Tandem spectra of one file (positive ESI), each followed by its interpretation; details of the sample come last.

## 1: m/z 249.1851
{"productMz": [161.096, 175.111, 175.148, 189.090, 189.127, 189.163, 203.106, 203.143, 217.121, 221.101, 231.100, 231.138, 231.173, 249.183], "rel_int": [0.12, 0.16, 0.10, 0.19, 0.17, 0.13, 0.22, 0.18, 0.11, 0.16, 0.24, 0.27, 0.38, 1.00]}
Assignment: Losses from the precursor: H2O to 231.173, C2H6O to 203.143, C2H4O2 to 189.163. Best ion formula, uncertain: C16H25O2+. Possibly formed in the source. Confidence 0.79. It comes off at 22 s.

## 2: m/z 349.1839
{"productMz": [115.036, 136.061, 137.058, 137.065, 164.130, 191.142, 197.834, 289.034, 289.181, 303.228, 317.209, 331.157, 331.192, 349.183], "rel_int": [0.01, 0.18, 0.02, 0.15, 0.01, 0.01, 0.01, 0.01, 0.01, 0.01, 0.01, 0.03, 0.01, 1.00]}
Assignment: Best ion formula, uncertain: C14H30NaO8+. This ion alone may not settle the call. It comes off at 36 s.

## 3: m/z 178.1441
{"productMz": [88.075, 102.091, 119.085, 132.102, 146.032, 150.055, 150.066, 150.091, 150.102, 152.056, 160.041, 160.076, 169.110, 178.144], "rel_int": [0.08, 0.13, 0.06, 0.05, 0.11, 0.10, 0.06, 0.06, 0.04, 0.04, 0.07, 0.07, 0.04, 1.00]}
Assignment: Losses from the precursor: C2H6O to 132.102. Likely formula C8H19NO3 ([M+H]+, ion C8H20NO3+). It comes off at 48 s.

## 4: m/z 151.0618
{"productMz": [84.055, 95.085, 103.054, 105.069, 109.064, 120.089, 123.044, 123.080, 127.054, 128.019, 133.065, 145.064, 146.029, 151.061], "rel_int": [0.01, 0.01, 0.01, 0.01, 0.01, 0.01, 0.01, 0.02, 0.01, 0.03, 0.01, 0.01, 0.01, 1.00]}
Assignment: Low-mass fragments fit 123.044 C7H7O2+, 109.064 C7H9O+, 105.069 C8H9+. No formula scored well. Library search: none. It comes off at 55 s.

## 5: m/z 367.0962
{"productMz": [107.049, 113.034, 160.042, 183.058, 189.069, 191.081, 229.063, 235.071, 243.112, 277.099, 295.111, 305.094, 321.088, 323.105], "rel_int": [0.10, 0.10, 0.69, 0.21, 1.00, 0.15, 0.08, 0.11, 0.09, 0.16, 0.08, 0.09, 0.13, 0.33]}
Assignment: Losses from the precursor: CO2 to 323.105. Likely formula C16H18N2O6S ([M+H]+, ion C16H19N2O6S+). Confidence 0.89. It comes off at 64 s.

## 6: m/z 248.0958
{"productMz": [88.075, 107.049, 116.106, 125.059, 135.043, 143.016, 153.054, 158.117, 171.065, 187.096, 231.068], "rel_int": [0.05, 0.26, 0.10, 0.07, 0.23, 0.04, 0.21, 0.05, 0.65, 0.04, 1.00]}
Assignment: Losses from the precursor: NH3 to 231.068. Best ion formula, uncertain: C10H18NO4S+. Confidence 0.77. It comes off at 119 s.

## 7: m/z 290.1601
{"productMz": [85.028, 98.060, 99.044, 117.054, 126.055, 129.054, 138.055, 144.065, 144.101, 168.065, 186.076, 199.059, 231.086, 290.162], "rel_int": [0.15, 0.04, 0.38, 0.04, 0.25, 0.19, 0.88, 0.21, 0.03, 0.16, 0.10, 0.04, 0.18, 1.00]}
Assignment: Losses from the precursor: C3H9N to 231.086. Low-mass fragments fit 144.065 C6H10NO3+, 126.055 C6H8NO2+, 99.044 C5H7O2+. No formula scored well. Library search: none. It comes off at 140 s.

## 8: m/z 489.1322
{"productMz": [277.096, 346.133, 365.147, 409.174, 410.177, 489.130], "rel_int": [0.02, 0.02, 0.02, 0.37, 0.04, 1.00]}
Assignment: Losses from the precursor: SO3 to 409.174. No formula scored well. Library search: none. It comes off at 174 s.

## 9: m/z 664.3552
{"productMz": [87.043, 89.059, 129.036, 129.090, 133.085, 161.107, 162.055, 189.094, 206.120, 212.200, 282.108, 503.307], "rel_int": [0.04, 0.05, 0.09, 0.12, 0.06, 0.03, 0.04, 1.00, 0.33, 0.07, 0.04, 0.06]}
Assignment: Low-mass fragments fit 133.085 C6H13O3+, 129.090 C7H13O2+, 89.059 C4H9O2+. No formula scored well. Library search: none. It comes off at 232 s.

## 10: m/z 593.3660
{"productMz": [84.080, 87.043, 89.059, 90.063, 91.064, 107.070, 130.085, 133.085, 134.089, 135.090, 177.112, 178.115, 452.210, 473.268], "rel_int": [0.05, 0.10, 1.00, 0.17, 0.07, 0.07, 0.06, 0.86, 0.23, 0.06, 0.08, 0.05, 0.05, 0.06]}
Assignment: [M+H]+ of C26H54O14, probably HO-PEG13-OH, OCCOCCOCCOCCOCCOCCOCCOCCOCCOCCOCCOCCOCCO. Likely class: Organooxygen compounds. The selected precursor is its M+2 isotope peak. Confidence 0.82. It comes off at 251 s.

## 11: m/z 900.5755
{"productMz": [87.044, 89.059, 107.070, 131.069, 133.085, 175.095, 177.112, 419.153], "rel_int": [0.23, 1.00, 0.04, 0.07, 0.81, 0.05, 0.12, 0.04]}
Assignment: Best ion formula, uncertain: C40H86NO20+. Confidence 0.51. It comes off at 291 s.

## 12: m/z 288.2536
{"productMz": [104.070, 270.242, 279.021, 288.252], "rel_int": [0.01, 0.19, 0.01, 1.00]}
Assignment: Losses from the precursor: H2O to 270.242. Likely formula C16H33NO3 ([M+H]+, ion C16H34NO3+). Confidence 0.80. It comes off at 308 s.
Possible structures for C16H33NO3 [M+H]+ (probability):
  carboxymethyl-(2-hydroxydodecyl)-dimethylazanium, CCCCCCCCCCC(O)C[N+](C)(C)CC(=O)[O-]: 0.26
  not listed: 0.74

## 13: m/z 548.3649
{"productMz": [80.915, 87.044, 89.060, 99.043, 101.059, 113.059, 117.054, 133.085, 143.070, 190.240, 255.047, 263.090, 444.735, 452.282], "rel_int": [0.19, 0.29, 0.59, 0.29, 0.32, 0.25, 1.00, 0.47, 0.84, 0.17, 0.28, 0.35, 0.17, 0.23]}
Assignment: Best ion formula, uncertain: C24H54NO12+. The call may need more than this one scan. Confidence 0.78. It comes off at 316 s.

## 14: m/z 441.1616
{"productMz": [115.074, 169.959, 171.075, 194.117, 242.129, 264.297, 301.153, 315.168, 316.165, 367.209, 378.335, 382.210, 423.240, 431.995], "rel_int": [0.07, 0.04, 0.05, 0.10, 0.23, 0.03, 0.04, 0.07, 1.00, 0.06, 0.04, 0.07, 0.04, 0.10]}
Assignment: Best ion formula, uncertain: C22H24ClN6O2+. The selected precursor is its M+2 isotope peak. It comes off at 366 s.

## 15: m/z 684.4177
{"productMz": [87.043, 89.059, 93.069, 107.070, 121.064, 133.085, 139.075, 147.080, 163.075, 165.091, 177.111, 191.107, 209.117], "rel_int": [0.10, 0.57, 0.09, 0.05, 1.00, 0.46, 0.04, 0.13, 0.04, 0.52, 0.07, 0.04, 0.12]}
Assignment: Tentatively OCCOCCOCCOCCOCCOCCOCCOCCOCCOCCOCCOCCOCCOc1ccccc1 (C32H58O14, [M+NH4]+). Likely class: Phenol ethers. Confidence 0.59. It comes off at 393 s.
Possible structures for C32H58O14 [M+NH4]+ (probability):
  OCCOCCOCCOCCOCCOCCOCCOCCOCCOCCOCCOCCOCCOc1ccccc1: 0.59
  not listed: 0.41

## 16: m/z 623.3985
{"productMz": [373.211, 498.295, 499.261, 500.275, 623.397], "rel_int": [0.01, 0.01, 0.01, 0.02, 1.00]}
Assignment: Composition C29H60NaO12+; not identified further. This ion alone may not settle the call. It comes off at 398 s.

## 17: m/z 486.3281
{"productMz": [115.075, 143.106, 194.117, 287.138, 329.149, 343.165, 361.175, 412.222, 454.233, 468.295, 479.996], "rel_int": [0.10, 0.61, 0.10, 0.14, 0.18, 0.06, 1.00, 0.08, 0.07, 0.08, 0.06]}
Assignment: Composition C22H48NO10+; not identified further. A better scan would help confirm this. It comes off at 404 s.

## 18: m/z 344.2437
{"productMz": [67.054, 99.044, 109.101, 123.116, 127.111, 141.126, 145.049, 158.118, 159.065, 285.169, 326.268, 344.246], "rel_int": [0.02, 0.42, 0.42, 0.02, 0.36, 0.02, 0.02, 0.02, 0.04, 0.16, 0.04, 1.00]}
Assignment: Losses from the precursor: C3H9N to 285.169. Low-mass fragments fit 127.111 C8H15O+, 109.101 C8H13+, 99.044 C5H7O2+. Candidate ion formulas, none certain: C18H34NO5+ (score 0.79, explains 78%). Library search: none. It comes off at 410 s.

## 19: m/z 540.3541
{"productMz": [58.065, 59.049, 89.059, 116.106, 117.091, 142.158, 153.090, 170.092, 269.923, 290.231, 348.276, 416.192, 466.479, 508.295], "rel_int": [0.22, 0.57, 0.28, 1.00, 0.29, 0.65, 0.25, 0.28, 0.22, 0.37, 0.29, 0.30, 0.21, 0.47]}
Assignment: Best ion formula, uncertain: C29H50NO8+. Confidence 0.61. It comes off at 417 s.
Possible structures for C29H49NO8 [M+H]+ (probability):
  Erythralosamine, CCC1OC(=O)C(C)C(O)C(C)C(OC2OC(C)CC(N(C)C)C2O)C2(C)CC(C)C3(OC1(C)C=C3C)O2: 0.21
  not listed: 0.79

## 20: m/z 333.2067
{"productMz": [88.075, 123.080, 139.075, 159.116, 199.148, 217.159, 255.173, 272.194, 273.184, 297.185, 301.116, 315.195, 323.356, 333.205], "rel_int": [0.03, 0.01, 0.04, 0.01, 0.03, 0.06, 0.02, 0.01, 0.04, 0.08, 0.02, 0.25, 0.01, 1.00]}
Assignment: Losses from the precursor: H2O to 315.195, C2H4O2 to 273.184. Likely formula C20H28O4 ([M+H]+, ion C20H29O4+). Confidence 0.86. It comes off at 437 s.

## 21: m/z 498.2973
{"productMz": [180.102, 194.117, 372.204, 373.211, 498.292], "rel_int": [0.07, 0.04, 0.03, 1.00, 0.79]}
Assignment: Best ion formula, uncertain: C28H40N3O5+. Confidence 0.57. It comes off at 449 s.

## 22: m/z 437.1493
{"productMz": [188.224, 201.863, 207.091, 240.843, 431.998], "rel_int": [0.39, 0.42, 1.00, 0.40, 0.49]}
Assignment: Likely Losartan carboxylic acid, CCCCc1nc(Cl)c(C(=O)O)n1Cc1ccc(-c2ccccc2-c2nn[nH]n2)cc1 or a close isomer (C22H21ClN6O2, [M+H]+). It comes off at 449 s.

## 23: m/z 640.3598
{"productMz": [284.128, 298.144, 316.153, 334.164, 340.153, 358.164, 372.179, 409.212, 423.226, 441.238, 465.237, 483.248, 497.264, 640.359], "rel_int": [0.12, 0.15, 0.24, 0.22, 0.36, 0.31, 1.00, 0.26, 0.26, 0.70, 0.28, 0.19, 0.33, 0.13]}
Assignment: Best ion formula, uncertain: C35H50N3O8+. Confidence 0.51. It comes off at 458 s.

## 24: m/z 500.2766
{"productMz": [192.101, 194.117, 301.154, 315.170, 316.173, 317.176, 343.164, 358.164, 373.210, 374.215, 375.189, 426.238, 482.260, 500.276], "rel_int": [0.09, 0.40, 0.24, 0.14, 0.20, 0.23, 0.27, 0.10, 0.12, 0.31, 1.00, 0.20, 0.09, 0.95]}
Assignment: Best ion formula, uncertain: C27H38N3O6+. Confidence 0.68. It comes off at 470 s.

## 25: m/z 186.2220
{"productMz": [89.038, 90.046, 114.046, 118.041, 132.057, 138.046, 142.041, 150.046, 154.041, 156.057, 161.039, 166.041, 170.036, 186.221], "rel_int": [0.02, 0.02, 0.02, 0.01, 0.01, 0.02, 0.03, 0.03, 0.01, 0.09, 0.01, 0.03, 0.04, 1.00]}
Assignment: No formula scored well. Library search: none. It comes off at 471 s.

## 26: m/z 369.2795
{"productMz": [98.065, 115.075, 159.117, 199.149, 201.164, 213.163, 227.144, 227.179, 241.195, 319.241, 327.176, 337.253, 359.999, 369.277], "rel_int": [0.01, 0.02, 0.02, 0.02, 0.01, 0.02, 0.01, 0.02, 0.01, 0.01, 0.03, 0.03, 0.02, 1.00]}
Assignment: Losses from the precursor: CH4O to 337.253. Best ion formula, uncertain: C25H37O2+. It comes off at 473 s.

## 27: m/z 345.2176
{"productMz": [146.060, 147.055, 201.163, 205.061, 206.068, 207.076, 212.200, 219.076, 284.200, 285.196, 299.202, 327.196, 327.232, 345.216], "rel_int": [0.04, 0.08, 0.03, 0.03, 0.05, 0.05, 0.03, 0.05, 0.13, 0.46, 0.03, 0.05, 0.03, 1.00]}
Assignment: Losses from the precursor: C2H4O2 to 285.196. Candidate ion formulas, none certain: C20H29N2O3+ (score 0.88, explains 69%). Top candidate: [M+H]+ of C20H28N2O3. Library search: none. It comes off at 482 s.

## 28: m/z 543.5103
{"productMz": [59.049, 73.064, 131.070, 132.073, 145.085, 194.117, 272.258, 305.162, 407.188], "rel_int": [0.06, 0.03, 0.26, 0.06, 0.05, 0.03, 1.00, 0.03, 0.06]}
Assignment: Best ion formula, uncertain: C32H67N2O4+. Confidence 0.85. It comes off at 496 s.

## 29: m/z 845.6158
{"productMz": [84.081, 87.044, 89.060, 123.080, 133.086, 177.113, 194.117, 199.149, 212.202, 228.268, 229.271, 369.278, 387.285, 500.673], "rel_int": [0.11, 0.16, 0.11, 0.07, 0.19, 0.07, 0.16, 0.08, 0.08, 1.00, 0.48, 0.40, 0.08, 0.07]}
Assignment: Low-mass fragments fit 89.060 C4H9O2+, 87.044 C4H7O2+, 84.081 C5H10N+. No formula scored well. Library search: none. It comes off at 531 s.

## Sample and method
Source given for the study: environmental samples
Instrument: LTQ Orbitrap Elite
Site: Tijuana River
Extract: PPL solid-phase extraction
Material: seawater or river water
Setting: river water (Tijuana River)
Latitude and longitude as deposited: 32.55 N, 117.08 W
Method: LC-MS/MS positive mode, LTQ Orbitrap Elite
Dataset: IB2020 Ocean-Air transport Non-targted MS/MS pos mode (partial)
Keywords: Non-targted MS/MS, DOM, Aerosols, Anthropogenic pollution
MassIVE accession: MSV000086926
